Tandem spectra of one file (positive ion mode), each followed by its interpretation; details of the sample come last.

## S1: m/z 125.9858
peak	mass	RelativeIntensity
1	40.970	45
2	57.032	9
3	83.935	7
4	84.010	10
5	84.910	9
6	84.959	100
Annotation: Likely inorganic or metal-containing ion. Confidence 0.80. Retention time: 7.3 min.

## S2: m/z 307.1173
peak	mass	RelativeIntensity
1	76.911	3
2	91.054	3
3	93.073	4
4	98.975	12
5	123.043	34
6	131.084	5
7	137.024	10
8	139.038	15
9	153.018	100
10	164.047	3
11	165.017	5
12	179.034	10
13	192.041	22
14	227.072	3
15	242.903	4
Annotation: Ion formula probably C16H19O6+. Confidence 0.75. Retention time: 7.4 min.
Fragment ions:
  192.041: C10H8O4+•
  179.034: C9H7O4+
  165.017: C8H5O4+
  153.018: C7H5O4+
  139.038: C7H7O3+
Candidates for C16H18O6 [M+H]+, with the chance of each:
  0.13 Orirubenone C, CC1=CCCC(C)(CC(=O)c2cc(O)c(O)cc2O)OC1=O
  0.03 Orirubenone B, CC(=CC(=O)c1cc(O)c(O)cc1O)CCC=C(C)C(=O)O
  0.84 none of these

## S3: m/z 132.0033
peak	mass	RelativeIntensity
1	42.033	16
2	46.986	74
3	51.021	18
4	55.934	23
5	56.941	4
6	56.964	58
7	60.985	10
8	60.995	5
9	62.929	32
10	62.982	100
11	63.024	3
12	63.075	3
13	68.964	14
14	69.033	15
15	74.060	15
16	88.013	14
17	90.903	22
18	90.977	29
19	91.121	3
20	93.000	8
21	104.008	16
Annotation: Likely inorganic or metal-containing ion. Confidence 0.80. Retention time: 7.4 min.

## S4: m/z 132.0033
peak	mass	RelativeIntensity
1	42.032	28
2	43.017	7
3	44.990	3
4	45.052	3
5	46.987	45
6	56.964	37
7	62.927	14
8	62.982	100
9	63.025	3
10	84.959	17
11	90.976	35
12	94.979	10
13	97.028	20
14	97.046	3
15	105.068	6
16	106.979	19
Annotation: Likely inorganic or metal-containing ion. Confidence 0.80. Retention time: 7.4 min.

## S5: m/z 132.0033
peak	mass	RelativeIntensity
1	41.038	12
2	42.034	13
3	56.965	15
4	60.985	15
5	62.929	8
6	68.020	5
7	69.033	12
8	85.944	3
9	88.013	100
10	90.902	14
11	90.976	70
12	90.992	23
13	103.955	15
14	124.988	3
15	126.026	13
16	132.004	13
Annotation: Likely inorganic or metal-containing ion. A better scan would help confirm this. Confidence 0.78. Retention time: 7.4 min.

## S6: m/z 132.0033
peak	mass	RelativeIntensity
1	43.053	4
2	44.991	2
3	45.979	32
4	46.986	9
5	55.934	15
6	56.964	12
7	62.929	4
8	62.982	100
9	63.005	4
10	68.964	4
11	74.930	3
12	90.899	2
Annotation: Likely inorganic or metal-containing ion. Confidence 0.80. Retention time: 7.4 min.

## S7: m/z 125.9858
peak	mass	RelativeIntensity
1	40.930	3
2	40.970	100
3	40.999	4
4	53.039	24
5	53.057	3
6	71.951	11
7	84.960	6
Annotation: Likely inorganic or metal-containing ion. Confidence 0.80. Retention time: 7.3 min.

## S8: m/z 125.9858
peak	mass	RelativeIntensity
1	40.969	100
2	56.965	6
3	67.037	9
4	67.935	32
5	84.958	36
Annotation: Likely inorganic or metal-containing ion. Confidence 0.80. Retention time: 7.4 min.

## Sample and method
Source: Aspergillus section Flavi
Instrument: Agilent Quadrupole Time-of-Flight LC/MS
Preparation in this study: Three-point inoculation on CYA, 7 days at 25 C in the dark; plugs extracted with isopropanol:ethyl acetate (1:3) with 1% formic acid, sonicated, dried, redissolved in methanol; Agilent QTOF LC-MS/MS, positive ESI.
Medium: Czapek yeast agar (CYA)
Extract: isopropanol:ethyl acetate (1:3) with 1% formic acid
Material: agar culture plugs
Time: 7 days
Project: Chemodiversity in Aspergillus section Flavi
